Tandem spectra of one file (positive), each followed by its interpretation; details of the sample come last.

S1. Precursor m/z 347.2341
347.2332 [100](C20H31N2O3+ precursor) 175.0859 [12](C10H11N2O+) 221.0924 [8](C11H13N2O3+) 149.0714 [8](C8H9N2O+) 287.2122 [7](C18H27N2O+)
192.0691 [6] 330.2025 [5] 158.0612 [4] 218.0846 [3] 172.0742 [3]
230.1885 [3](C16H24N+) 219.0851 [2] 304.2264 [2](C19H30NO2+) 147.0568 [2] 222.0989 [2](C11H14N2O3+•)
329.2214 [2](C20H29N2O2+) 132.0838 [2] 159.0668 [2] 279.2333 [2] 176.0936 [2](C10H12N2O+•)
245.1637 [2](C15H21N2O+) 204.0681 [2] 288.2204 [1](C18H28N2O+•) 331.2083 [1] 208.0809 [1]
297.2384 [1] 146.0622 [1] 189.1044 [1] 270.1891 [1] 130.0669 [1]
204.1031 [1] 302.2097 [1](C19H28NO2+) 239.0770 [1] 86.1032 [1] 102.0088 [1]
198.0902 [1]
Ion C20H31N2O3+, likely [M+H]+ of C20H30N2O3; structure open. Elutes at 4.8 min.

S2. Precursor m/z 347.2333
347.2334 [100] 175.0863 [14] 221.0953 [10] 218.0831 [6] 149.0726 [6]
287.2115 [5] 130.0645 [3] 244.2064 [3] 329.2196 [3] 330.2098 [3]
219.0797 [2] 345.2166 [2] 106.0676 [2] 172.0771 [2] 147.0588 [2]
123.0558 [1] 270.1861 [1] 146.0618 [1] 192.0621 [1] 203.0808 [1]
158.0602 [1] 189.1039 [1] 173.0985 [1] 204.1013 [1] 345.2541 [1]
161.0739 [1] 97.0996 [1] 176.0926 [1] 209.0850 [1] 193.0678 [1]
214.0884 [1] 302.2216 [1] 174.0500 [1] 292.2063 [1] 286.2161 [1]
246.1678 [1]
Tentative composition C20H31N2O3+. This scan alone may not settle the call. Elutes at 4.8 min.

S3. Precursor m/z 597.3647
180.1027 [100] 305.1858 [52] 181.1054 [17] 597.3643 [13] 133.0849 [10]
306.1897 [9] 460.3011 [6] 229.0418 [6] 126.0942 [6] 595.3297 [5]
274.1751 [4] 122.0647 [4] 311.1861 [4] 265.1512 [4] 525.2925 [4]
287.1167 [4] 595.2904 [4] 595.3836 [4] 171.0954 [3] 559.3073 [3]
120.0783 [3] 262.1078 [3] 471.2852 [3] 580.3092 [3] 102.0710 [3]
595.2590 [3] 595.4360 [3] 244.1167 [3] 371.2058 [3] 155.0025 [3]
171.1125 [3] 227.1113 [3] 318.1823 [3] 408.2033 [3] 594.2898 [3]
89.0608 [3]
Composition C33H49N4O6+; not identified further. Elutes at 4.8 min.

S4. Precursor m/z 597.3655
180.1026 [100](C10H14NO2+) 305.1847 [35](C17H25N2O3+) 597.3633 [12](C33H49N4O6+ precursor) 181.1045 [11] 306.1883 [9]
155.0114 [6] 595.3432 [5] 89.0593 [5] 231.1689 [4] 287.1420 [3]
114.0932 [3] 522.5817 [3] 279.2387 [3] 579.5928 [3] 155.1063 [3]
234.9849 [3] 519.2835 [3] 172.1140 [3] 135.1140 [3] 307.1229 [3]
471.2851 [3] 565.3073 [3] 328.1336 [3] 482.2556 [3] 290.1626 [2]
347.3054 [2] 422.2685 [2] 572.2134 [2] 150.0962 [2] 214.2059 [2]
215.0972 [2] 391.1526 [2] 535.9047 [2] 93.0699 [2] 335.2550 [2]
545.2943 [2]
Tentatively Stercobilinogen, CCC1C(=O)NC(Cc2[nH]c(Cc3[nH]c(CC4NC(=O)C(C)C4CC)c(C)c3CCC(=O)O)c(CCC(=O)O)c2C)C1C (C33H48N4O6, [M+H]+). Class: Tetrapyrroles and derivatives. Elutes at 4.8 min.
Structure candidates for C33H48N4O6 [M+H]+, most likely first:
  Stercobilinogen, CCC1C(=O)NC(Cc2[nH]c(Cc3[nH]c(CC4NC(=O)C(C)C4CC)c(C)c3CCC(=O)O)c(CCC(=O)O)c2C)C1C, p=0.68
  none of these, p=0.32

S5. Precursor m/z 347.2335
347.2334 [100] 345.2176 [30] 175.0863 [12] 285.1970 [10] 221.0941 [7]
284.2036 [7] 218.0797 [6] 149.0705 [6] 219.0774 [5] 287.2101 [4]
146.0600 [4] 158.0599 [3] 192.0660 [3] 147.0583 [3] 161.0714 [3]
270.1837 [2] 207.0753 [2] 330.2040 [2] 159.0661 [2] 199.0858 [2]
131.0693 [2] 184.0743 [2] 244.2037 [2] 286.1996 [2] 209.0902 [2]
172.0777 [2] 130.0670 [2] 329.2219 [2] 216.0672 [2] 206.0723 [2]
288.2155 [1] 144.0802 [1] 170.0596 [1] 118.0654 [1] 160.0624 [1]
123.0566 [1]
Ion C20H31N2O3+, likely [M+H]+ of C20H30N2O3; structure open. Elutes at 4.8 min.

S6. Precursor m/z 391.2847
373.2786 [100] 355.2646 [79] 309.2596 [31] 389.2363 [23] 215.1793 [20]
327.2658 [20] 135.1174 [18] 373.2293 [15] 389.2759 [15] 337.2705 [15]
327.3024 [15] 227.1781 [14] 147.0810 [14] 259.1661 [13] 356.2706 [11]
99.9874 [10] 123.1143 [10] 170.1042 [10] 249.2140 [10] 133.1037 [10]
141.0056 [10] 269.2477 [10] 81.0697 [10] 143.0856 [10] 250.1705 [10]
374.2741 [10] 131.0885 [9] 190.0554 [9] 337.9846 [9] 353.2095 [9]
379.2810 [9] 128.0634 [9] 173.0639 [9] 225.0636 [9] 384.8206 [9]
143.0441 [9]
Composition C24H39O4+; not identified further. Elutes at 4.9 min.

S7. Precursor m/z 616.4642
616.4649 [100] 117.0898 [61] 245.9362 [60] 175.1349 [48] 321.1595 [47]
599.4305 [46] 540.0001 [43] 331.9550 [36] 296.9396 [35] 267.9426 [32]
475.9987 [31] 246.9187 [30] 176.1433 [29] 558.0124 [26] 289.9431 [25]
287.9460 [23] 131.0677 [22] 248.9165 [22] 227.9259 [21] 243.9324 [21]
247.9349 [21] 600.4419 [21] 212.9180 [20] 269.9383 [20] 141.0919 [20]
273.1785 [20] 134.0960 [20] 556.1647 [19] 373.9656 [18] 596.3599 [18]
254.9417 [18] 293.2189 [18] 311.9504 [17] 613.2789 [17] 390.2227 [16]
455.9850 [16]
Tentative composition C30H66NO11+. This scan alone may not settle the call. Much of the strong signal is not assigned to this ion. Elutes at 4.9 min.

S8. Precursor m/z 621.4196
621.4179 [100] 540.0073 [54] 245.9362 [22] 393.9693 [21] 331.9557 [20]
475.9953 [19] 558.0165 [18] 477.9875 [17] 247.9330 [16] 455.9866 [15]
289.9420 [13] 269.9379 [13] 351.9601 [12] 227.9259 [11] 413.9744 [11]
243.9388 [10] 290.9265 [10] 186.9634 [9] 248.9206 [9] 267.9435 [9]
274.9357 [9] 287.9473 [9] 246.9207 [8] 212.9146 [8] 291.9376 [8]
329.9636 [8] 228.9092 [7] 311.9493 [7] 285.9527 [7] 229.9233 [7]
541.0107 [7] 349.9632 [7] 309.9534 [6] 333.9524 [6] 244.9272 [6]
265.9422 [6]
Tentative composition C30H62NaO11+. This ion alone may not settle the call. Much of the strong signal is not assigned to this ion. Elutes at 5.0 min.

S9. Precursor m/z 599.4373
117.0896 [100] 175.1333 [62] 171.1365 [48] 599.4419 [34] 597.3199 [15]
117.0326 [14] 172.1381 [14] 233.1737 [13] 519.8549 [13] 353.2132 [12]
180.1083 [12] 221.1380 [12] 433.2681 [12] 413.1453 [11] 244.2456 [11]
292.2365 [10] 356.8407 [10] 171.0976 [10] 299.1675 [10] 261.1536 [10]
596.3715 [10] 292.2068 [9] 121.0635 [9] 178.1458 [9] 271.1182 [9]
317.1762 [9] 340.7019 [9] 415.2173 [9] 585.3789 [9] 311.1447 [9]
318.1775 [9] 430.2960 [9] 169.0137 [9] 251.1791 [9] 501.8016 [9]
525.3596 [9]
Composition C30H63O11+; not identified further. This scan alone may not settle the call. Elutes at 5.0 min.

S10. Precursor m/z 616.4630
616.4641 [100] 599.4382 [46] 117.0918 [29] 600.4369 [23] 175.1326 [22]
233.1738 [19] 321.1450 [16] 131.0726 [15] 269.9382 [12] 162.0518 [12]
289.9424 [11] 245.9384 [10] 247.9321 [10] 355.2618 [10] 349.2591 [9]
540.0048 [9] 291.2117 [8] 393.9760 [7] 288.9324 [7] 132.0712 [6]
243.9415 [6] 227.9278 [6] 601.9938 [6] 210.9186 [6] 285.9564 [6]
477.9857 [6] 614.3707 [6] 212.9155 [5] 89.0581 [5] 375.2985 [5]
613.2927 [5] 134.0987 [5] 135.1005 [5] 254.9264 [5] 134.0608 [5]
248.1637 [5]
Tentative composition C30H66NO11+. This scan alone may not settle the call. Elutes at 5.0 min.

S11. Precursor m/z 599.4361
171.1384 [100](C10H19O2+) 117.0915 [37](C6H13O2+) 175.1327 [29](C9H19O3+) 233.1743 [18](C12H25O4+) 299.1706 [11](C12H27O8+)
599.4379 [10](C30H63O11+ precursor) 585.4175 [7](C29H61O11+) 309.2423 [7](C19H33O3+) 172.1385 [6] 176.1358 [6]
367.2757 [5] 120.0855 [5] 291.2203 [5] 177.1097 [5] 597.2291 [5]
117.0673 [4] 205.1638 [4] 564.2761 [4] 585.3740 [4] 317.1777 [4]
190.1618 [4] 162.0554 [4] 159.0820 [3] 159.1323 [3] 200.1034 [3]
207.1351 [3] 80.0545 [3] 115.0740 [3] 298.1908 [3] 506.7553 [3]
82.0293 [3] 135.1171 [3] 150.1041 [3] 189.0406 [3] 481.3962 [3]
232.1345 [3]
[M+H]+ of C30H62O11; a weak lead is PPG (10), CC(O)COC(C)COC(C)COC(C)COC(C)COC(C)COC(C)COC(C)COC(C)COC(C)CO or something close to it. Elutes at 5.0 min.
Structure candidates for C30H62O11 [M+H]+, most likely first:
  PPG (10), CC(O)COC(C)COC(C)COC(C)COC(C)COC(C)COC(C)COC(C)COC(C)COC(C)CO, p=0.34
  CC(O)COC(C)COC(C)COC(C)COC(C)COCC(C)OCC(C)OCC(C)OCC(C)OCC(C)O, p=0.13
  none of these, p=0.53

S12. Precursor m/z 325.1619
325.1621 [100](C15H26NaO6+ precursor) 123.1157 [25](C9H15+) 265.1429 [21](C15H21O4+) 81.0699 [9](C6H9+) 91.0536 [8](C7H7+)
323.1740 [8] 155.1407 [6] 243.1626 [5] 304.1806 [5] 309.2111 [5]
291.2332 [5] 105.0671 [5] 169.1172 [4] 292.8499 [4] 141.1277 [4](C9H17O+)
116.9559 [4] 153.0898 [3](C9H13O2+) 136.8234 [3] 293.0975 [3] 262.9494 [3]
97.0988 [3] 281.1428 [3] 124.1204 [3] 188.0886 [3] 283.0933 [3]
309.2461 [3] 179.1034 [2](C9H16NaO2+) 107.0882 [2] 278.2690 [2] 119.0850 [2](C9H11+)
183.1345 [2](C9H20NaO2+) 301.2252 [2]
Tentative composition C15H26NaO6+. Elutes at 5.0 min.

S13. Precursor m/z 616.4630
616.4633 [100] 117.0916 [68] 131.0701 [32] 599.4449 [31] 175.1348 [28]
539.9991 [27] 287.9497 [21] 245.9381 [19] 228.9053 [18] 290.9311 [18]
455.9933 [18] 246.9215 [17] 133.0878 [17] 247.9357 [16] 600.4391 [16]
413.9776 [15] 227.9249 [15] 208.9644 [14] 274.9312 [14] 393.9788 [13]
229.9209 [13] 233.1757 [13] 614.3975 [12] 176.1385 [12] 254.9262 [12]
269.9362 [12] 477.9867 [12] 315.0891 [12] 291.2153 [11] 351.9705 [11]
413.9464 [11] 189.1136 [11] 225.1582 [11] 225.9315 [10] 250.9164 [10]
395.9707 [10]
Tentative composition C30H66NO11+. This scan alone may not settle the call. Much of the strong signal is not assigned to this ion. Elutes at 5.0 min.

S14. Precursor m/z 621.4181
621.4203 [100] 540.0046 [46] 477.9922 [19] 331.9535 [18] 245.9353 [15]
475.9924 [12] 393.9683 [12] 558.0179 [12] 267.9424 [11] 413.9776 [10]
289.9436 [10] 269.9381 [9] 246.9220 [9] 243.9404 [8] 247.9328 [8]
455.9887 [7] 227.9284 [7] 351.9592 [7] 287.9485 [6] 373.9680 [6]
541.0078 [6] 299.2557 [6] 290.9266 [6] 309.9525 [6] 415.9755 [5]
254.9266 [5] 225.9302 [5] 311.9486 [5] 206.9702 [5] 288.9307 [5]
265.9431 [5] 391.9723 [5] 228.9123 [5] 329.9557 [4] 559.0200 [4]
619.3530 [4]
Tentative composition C30H62NaO11+. This ion alone may not settle the call. Much of the strong signal is not assigned to this ion. Elutes at 5.0 min.

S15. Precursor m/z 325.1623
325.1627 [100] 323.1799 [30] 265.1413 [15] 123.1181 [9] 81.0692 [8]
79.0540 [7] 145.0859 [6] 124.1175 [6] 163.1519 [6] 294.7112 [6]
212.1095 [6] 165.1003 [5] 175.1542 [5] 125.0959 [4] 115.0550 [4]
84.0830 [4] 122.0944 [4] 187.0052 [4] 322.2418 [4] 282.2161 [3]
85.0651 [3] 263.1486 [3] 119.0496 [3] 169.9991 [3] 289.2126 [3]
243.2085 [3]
Tentative composition C15H26NaO6+. This scan alone may not settle the call. Elutes at 5.0 min.

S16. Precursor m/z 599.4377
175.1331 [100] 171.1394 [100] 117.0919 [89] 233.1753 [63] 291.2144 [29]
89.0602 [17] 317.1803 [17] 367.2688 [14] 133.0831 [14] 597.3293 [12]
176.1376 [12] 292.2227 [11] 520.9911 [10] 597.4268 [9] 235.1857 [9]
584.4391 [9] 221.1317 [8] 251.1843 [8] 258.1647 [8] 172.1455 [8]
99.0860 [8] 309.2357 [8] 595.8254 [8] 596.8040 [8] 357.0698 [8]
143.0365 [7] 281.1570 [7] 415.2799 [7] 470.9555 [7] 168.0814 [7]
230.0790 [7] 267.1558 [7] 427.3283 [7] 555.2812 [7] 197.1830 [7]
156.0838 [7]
Tentatively PPG (10), CC(O)COC(C)COC(C)COC(C)COC(C)COC(C)COC(C)COC(C)COC(C)COC(C)CO (C30H62O11, [M+H]+). Elutes at 5.0 min.

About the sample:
Species: Homo sapiens
Instrument: maXis impact HD
This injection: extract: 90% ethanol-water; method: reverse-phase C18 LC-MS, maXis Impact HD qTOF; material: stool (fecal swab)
Data set: American Gut Phase 1 - Metabolomics
Tags: human, stool, fecal, metabolome
Accession: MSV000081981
